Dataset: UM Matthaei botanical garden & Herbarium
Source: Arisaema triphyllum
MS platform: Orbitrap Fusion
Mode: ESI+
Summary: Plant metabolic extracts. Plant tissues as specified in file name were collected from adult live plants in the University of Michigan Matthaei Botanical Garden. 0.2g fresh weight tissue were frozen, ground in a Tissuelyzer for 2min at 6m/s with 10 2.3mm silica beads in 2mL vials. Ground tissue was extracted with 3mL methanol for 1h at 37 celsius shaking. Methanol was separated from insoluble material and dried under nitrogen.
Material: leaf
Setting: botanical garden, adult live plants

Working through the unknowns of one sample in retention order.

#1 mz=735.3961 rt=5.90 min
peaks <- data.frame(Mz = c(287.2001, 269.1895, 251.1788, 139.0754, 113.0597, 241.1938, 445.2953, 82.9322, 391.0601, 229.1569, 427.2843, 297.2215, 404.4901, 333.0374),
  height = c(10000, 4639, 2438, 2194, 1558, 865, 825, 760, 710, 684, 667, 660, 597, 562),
  ann = c("C19H27O2+", "C19H25O+", "C19H23+", "C8H11O2+", "C6H9O2+", NA, "C27H41O5+", NA, NA, NA, "C27H39O4+", "C21H29O+", NA, NA))
-> Best ion formula, uncertain: C39H59O13+. (p = 0.64)

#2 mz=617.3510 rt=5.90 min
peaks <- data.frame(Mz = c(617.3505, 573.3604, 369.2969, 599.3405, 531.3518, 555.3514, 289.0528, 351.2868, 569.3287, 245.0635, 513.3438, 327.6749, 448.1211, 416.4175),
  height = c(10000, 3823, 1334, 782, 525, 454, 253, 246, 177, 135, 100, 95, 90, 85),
  ann = c("precursor", "C28H54NaO10+ (CO2 lost)", "C20H42NaO4+", "C29H52NaO11+ (H2O lost)", NA, "C28H52NaO9+ (CH2O3 lost)", "C9H14NaO9+", "C20H40NaO3+", "C28H50NaO10+ (CH4O2 lost)", NA, NA, NA, NA, NA))
-> C29H54NaO12+; most likely C29H54O12 as [M+Na]+. No structure assigned. (p = 0.75)

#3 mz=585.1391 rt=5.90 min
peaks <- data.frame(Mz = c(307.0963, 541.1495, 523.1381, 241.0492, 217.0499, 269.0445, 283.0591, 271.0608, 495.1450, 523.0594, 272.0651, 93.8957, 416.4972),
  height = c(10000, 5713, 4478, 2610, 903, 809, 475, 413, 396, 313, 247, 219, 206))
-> Neutral losses: CO2 to 541.1495. Candidate ion formulas, none certain: C32H25O11+ 0.77; C20H29N2O18+ 0.14. Top candidate: [M+H]+ of C32H24O11. Under C32H25O11+: fragments: 541.1495 C31H25O9+, 523.1381 C31H23O8+, 307.0963 C19H15O4+, 283.0591 C16H11O5+, 271.0608 C15H11O5+, 269.0445 C15H9O5+, 241.0492 C14H9O4+, 217.0499 C12H9O4+. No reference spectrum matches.

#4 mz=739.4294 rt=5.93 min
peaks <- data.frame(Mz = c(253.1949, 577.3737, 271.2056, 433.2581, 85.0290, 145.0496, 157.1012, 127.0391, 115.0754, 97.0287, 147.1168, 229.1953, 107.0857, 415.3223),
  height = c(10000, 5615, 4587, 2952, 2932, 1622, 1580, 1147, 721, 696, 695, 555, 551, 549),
  ann = c("C19H25+", "C33H53O8+", "C19H27O+", "C25H37O6+", "C4H5O2+", "C6H9O4+", "C12H13+", "C6H7O3+", "C6H11O2+", "C5H5O2+", "C11H15+", "C17H25+", "C8H11+", "C27H43O3+"))
-> C39H63O13+; most likely C39H62O13 as [M+H]+. No structure assigned. (p = 0.77).
Candidates, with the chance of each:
- Funkioside C, CC1CCC2(OC1)OC1CC3C4CC=C5CC(OC6OC(CO)C(OC7OC(CO)C(O)C(O)C7O)C(O)C6O)CCC5(C)C4CCC3(C)C1C2C as [M+H]+, p=9%
- CC(CCC1(O)OC2CC3C4CC=C5CC(OC6OC(CO)C(O)C(O)C6O)CCC5(C)C4CCC3(C)C2C1C)COC1OC(CO)C(O)C(O)C1O as [M+H-H2O]+, p=8%
- Melongoside F, CC1CCC2(OC1)OC1CC3C4CC=C5CC(OC6OC(CO)C(O)C(O)C6OC6OC(CO)C(O)C(O)C6O)CCC5(C)C4CCC3(C)C1C2C as [M+H]+, p=5%
- none of these, p=78%

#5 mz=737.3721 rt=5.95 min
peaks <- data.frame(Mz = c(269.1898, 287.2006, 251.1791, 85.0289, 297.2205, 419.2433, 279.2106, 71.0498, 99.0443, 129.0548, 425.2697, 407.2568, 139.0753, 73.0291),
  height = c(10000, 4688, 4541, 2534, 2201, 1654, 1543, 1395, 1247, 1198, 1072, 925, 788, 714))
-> Candidate ion formulas, none certain: C38H57O14+ 0.56. Top candidate: [M+H]+ of C38H56O14. Under C38H57O14+: main product ions: 425.2697 C27H37O4+, 419.2433 C24H35O6+, 407.2568 C27H35O3+, 297.2205 C21H29O+, 287.2006 C19H27O2+, 279.2106 C21H27+, 269.1898 C19H25O+, 251.1791 C19H23+, 139.0753 C8H11O2+, 129.0548 C6H9O3+, 99.0443 C5H7O2+, 85.0289 C4H5O2+, 73.0291 C3H5O2+, 71.0498 C4H7O+. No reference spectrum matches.

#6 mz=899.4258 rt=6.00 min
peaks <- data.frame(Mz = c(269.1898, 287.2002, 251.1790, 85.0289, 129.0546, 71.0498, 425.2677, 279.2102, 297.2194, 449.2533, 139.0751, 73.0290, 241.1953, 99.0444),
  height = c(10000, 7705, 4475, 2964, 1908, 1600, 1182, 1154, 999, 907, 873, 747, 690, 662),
  ann = c("C19H25O+", "C19H27O2+", "C19H23+", "C4H5O2+", "C6H9O3+", "C4H7O+", "C27H37O4+", "C21H27+", NA, "C25H37O7+", "C8H11O2+", "C3H5O2+", "C18H25+", "C5H7O2+"))
-> Best ion formula, uncertain: C44H67O19+. (p = 0.82)

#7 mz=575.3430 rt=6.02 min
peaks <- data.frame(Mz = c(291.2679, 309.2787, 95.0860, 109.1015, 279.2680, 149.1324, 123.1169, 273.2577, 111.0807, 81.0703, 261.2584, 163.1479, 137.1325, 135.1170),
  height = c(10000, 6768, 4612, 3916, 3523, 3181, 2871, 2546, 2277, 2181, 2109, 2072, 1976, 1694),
  ann = c("C20H35O+", "C20H37O2+", "C7H11+", "C8H13+", "C19H35O+", "C11H17+", "C9H15+", "C20H33+", "C7H11O+", "C6H9+", "C19H33+", "C12H19+", "C10H17+", "C10H15+"))
-> C29H51O11+; most likely C29H50O11 as [M+H]+. No structure assigned. (p = 0.83)

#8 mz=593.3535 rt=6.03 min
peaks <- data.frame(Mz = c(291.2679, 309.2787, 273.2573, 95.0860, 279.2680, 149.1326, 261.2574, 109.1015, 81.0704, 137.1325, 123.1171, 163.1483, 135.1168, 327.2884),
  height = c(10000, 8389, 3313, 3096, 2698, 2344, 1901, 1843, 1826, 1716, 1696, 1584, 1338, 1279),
  ann = c("C20H35O+", "C20H37O2+", "C20H33+", "C7H11+", "C19H35O+", "C11H17+", "C19H33+", "C8H13+", "C6H9+", "C10H17+", "C9H15+", "C12H19+", "C10H15+", "C20H39O3+"))
-> C29H53O12+; most likely C29H52O12 as [M+H]+. No structure assigned. (p = 0.72)

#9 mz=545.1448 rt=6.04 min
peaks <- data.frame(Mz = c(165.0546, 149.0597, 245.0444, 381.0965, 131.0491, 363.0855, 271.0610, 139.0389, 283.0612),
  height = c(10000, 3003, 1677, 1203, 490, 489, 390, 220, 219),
  ann = c("C9H9O3+", "C9H9O2+", "C13H9O5+", "C21H17O7+", "C9H7O+", "C21H15O6+", NA, NA, NA))
-> Best ion formula, uncertain: C30H25O10+. This scan alone may not settle the call. (p = 0.70)

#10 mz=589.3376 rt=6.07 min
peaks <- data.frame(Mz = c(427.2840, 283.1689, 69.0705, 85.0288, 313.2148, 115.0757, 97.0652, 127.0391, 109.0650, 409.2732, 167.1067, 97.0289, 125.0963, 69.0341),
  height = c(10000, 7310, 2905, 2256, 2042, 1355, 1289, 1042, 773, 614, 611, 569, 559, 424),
  ann = c("C27H39O4+", "C19H23O2+", "C5H9+", "C4H5O2+", NA, "C6H11O2+", "C6H9O+", "C6H7O3+", "C7H9O+", "C27H37O3+", "C10H15O2+", "C5H5O2+", "C8H13O+", "C4H5O+"))
-> C33H49O9+; most likely C33H48O9 as [M+H]+. No structure assigned. (p = 0.83)

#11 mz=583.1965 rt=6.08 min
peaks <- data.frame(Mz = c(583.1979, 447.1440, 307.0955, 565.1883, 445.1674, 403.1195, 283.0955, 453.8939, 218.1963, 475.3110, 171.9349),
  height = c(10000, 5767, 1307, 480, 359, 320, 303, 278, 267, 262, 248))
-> Candidate ion formulas, none certain: C22H35N2O16+ 0.67; C35H27N4O5+ 0.24. Under C22H35N2O16+: peaks explained: 565.1883 C22H33N2O15+, 447.1440 C14H27N2O14+, 445.1674 C15H29N2O13+, 403.1195 C12H23N2O13+, 307.0955 C19H15O4+, 283.0955 C17H15O4+. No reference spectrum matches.

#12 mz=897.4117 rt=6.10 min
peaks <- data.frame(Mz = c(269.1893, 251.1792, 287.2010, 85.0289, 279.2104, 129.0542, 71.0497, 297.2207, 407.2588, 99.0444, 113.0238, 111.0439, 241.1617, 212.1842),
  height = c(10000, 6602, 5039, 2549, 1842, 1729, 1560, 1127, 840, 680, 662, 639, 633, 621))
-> Low-mass fragments fit 113.0238 C5H5O3+, 111.0439 C6H7O2+, 99.0444 C5H7O2+, 85.0289 C4H5O2+, 71.0497 C4H7O+. No formula scored well. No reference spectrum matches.

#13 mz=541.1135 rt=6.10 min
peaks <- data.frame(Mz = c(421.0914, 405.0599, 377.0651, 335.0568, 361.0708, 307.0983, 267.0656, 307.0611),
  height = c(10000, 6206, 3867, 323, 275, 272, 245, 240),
  ann = c("C23H17O8+", "C22H13O8+", "C21H13O7+", NA, NA, NA, NA, NA))
-> C30H21O10+; most likely C30H20O10 as [M+H]+. No structure assigned. (p = 0.80)

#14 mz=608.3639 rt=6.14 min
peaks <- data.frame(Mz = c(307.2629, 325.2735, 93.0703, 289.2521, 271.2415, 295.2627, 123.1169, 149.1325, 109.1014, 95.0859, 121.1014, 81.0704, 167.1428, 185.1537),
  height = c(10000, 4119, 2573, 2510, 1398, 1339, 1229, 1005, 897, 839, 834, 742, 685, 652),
  ann = c("C20H35O2+", "C20H37O3+", "C7H9+", "C20H33O+", "C20H31+", "C19H35O2+", "C9H15+", "C11H17+", "C8H13+", "C7H11+", "C9H13+", "C6H9+", "C11H19O+", "C11H21O2+"))
-> Best ion formula, uncertain: C29H54NO12+. (p = 0.56)

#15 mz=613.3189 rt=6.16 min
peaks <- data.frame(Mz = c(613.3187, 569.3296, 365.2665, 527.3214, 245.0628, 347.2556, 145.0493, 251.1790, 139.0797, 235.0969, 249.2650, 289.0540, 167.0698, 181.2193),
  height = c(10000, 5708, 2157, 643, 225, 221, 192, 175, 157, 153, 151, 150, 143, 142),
  ann = c("precursor", "C28H50NaO10+ (CO2 lost)", "C20H38NaO4+", "C28H47O9+ (CH3NaO3 lost)", NA, NA, NA, NA, NA, NA, NA, NA, NA, NA))
-> Best ion formula, uncertain: C29H50NaO12+. (p = 0.60)

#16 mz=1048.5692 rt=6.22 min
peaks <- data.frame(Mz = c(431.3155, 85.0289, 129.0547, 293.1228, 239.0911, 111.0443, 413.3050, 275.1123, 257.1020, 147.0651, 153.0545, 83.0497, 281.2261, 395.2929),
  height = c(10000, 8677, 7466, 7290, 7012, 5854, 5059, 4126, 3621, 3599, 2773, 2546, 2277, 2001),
  ann = c("C27H43O4+", "C4H5O2+", "C6H9O3+", "C12H21O8+", "C12H15O5+", "C6H7O2+", "C27H41O3+", "C12H19O7+", "C12H17O6+", "C6H11O4+", "C8H9O3+", "C5H7O+", "C21H29+", "C27H39O2+"))
-> [M+NH4]+ of C51H82O21; probably Chonglou Saponin VII, CC1CCC2(OC1)OC1CC3C4CC=C5CC(OC6OC(CO)C(OC7OC(C)C(OC8OC(C)C(O)C(O)C8O)C(O)C7O)C(O)C6OC6OC(C)C(O)C(O)C6O)CCC5(C)C4CCC3(C)C1(O)C2C or a near isomer. Likely class: Steroids and steroid derivatives. (p = 0.83)

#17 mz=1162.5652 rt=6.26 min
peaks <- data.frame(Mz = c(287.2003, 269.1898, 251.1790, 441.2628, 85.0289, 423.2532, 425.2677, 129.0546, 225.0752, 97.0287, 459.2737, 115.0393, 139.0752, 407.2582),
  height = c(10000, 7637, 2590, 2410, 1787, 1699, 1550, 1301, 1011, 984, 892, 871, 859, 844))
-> Low-mass fragments fit 129.0546 C6H9O3+, 115.0393 C5H7O3+, 97.0287 C5H5O2+, 85.0289 C4H5O2+. No formula scored well. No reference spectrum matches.

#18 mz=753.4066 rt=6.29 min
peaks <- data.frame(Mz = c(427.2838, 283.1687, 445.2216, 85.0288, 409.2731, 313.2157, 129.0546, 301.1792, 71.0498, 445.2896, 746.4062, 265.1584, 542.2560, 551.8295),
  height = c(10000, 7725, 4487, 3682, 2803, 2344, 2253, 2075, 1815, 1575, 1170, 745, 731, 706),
  ann = c("C27H39O4+", "C19H23O2+", "C25H33O7+", "C4H5O2+", "C27H37O3+", "C21H29O2+", "C6H9O3+", "C19H25O3+", "C4H7O+", NA, NA, "C19H21O+", NA, NA))
-> Best ion formula, uncertain: C39H61O14+. (p = 0.76)

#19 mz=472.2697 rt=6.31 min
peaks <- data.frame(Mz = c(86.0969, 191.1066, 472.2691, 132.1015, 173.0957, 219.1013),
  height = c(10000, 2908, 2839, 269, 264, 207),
  ann = c("C5H12N+", "C12H15O2+", "precursor", NA, NA, NA))
-> Best ion formula, uncertain: C27H38NO6+. This scan alone may not settle the call. (p = 0.88)

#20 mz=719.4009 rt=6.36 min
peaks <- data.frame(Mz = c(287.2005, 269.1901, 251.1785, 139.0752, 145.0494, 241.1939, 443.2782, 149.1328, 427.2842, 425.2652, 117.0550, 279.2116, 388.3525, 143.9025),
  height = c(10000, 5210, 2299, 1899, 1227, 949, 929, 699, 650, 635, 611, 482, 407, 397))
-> Low-mass fragments fit 149.1328 C11H17+, 117.0550 C5H9O3+. No formula scored well. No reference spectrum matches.

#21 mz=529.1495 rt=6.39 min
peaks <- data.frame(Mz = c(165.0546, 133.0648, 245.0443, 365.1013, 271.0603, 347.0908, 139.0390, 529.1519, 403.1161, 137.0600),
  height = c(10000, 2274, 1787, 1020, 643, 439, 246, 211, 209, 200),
  ann = c("C9H9O3+", "C9H9O+", "C13H9O5+", "C21H17O6+", "C15H11O5+", "C21H15O5+", NA, "precursor", NA, NA))
-> C30H25O9+; most likely C30H24O9 as [M+H]+. No structure assigned. This scan alone may not settle the call. (p = 0.80)

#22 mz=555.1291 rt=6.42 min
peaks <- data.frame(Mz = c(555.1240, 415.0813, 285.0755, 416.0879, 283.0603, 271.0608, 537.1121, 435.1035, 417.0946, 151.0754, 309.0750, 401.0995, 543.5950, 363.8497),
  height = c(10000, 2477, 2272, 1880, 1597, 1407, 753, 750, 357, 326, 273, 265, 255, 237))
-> Candidate ion formulas, none certain: C26H28NaO10S+ 0.59. Top candidate: [M+Na]+ of C26H28O10S. Under C26H28NaO10S+: peaks explained: 435.1035 C22H20NaO8+, 417.0946 C22H18NaO7+, 401.0995 C22H18NaO6+, 309.0750 C18H13O5+, 151.0754 C9H11O2+. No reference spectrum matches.

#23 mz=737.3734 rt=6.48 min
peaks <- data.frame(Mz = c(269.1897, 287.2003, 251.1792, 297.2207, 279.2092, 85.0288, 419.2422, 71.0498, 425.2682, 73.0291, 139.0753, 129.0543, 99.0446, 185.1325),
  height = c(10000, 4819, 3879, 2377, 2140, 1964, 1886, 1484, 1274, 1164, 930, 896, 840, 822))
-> Candidate ion formulas, none certain: C38H57O14+ 0.65. Top candidate: [M+H]+ of C38H56O14. Under C38H57O14+: fragments: 425.2682 C27H37O4+, 419.2422 C24H35O6+, 297.2207 C21H29O+, 287.2003 C19H27O2+, 269.1897 C19H25O+, 251.1792 C19H23+, 185.1325 C14H17+, 139.0753 C8H11O2+, 129.0543 C6H9O3+, 99.0446 C5H7O2+, 85.0288 C4H5O2+, 73.0291 C3H5O2+, 71.0498 C4H7O+. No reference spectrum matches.

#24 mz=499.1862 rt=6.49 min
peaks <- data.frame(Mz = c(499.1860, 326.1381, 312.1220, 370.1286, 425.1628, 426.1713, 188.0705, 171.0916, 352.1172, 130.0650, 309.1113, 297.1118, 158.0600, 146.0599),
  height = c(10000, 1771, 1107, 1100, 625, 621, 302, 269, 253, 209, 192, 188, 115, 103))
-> Low-mass fragments fit 171.0916 C11H11N2+, 130.0650 C9H8N+. Candidate ion formulas, none certain: C29H27N2O6+ 0.46. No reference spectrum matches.

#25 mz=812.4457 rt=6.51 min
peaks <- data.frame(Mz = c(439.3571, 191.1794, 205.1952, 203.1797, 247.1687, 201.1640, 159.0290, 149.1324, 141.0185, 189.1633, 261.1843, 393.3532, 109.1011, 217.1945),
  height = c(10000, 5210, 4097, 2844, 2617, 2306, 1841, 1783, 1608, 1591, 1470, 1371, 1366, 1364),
  ann = c("C30H47O2+", "C14H23+", "C15H25+", "C15H23+", "C16H23O2+", "C15H21+", "C6H7O5+", "C11H17+", "C6H5O4+", "C14H21+", "C17H25O2+", "C29H45+", "C8H13+", "C16H25+"))
-> Best ion formula, uncertain: C41H66NO15+. This scan alone may not settle the call. (p = 0.66).
Candidates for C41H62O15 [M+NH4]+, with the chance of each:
- Betavulgaroside IV, CC1(C)CCC2(C(=O)O)CCC3(C)C(=CCC4C5(C)CCC(OC6OC(C(=O)O)C(O)C(OC(OCC(=O)O)C(O)C(=O)O)C6O)C(C)(C)C5CCC43C)C2C1, p=27%
- CC1C(OC2OC(C(=O)O)C(O)C(O)C2OC2OC(C(=O)O)C(O)C(O)C2O)CCC2(C)C1CCC1(C)C2CC=C2C3CC(C)(C(=O)O)CCC3(C)CCC21C, p=5%
- none of these, p=68%

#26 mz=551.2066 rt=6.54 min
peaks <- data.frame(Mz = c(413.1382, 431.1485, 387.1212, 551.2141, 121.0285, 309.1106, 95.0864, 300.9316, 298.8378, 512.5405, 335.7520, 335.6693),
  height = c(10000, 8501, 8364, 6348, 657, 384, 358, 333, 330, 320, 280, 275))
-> Candidate ion formulas, none certain: C34H31O7+ 0.53. Top candidate: [M+H]+ of C34H30O7. Under C34H31O7+: assigned ions: 431.1485 C26H23O6+, 413.1382 C26H21O5+, 387.1212 C24H19O5+, 121.0285 C7H5O2+. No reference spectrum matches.

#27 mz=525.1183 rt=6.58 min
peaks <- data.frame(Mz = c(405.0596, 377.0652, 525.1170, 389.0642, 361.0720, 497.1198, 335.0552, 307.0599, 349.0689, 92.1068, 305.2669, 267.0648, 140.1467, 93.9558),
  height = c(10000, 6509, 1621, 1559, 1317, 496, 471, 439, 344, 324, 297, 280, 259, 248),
  ann = c("C22H13O8+", "C21H13O7+", "precursor", "C22H13O7+", "C21H13O6+", NA, "C19H11O6+", "C18H11O5+", NA, NA, NA, NA, NA, NA))
-> Best ion formula, uncertain: C30H21O9+. (p = 0.70)

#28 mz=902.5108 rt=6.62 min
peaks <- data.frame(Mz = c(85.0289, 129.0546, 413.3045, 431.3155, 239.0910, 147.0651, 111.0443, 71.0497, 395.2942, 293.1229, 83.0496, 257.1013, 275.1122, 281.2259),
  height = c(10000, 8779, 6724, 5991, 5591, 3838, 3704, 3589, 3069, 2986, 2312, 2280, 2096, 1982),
  ann = c("C4H5O2+", "C6H9O3+", "C27H41O3+", "C27H43O4+", "C12H15O5+", "C6H11O4+", "C6H7O2+", "C4H7O+", "C27H39O2+", "C12H21O8+", "C5H7O+", "C12H17O6+", "C12H19O7+", "C21H29+"))
-> [M+NH4]+ of C45H72O17; a weak lead is CC1CCC2(OC1)OC1CC3C4CC=C5CC(OC6OC(CO)C(OC7OC(C)C(O)C(O)C7OC7OC(C)C(O)C(O)C7O)C(O)C6O)CCC5(C)C4CCC3(C)C1(O)C2C or something close to it. (p = 0.51)

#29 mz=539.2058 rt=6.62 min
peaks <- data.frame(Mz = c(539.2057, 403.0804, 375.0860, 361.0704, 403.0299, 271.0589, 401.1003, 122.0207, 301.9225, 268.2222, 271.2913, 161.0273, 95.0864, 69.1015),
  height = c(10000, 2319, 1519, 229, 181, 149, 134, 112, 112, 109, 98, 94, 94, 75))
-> Candidate ion formulas, none certain: C33H31O7+ 0.66. Top candidate: [M+H]+ of C33H30O7. Under C33H31O7+: peaks explained: 403.0804 C23H15O7+, 401.1003 C24H17O6+, 375.0860 C22H15O6+, 361.0704 C21H13O6+, 271.0589 C15H11O5+, 95.0864 C7H11+. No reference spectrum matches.
